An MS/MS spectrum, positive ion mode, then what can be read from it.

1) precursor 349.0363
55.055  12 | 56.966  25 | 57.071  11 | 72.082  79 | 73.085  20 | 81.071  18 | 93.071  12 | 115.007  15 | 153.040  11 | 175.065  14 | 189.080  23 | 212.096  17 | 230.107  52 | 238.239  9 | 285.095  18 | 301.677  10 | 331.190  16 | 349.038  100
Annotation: Low-mass fragments fit 93.071 C7H9+, 81.071 C6H9+, 72.082 C4H10N+, 57.071 C4H9+, 55.055 C4H7+. RT 152 s.

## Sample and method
Source: Mus musculus
Acquired on: Q Exactive Plus
Health: healthy
Method: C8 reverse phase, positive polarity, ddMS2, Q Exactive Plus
Latitude and longitude as deposited: 35.19 N, 97.44 W
Treatment: uninfected control
Material: lung tissue
Extract: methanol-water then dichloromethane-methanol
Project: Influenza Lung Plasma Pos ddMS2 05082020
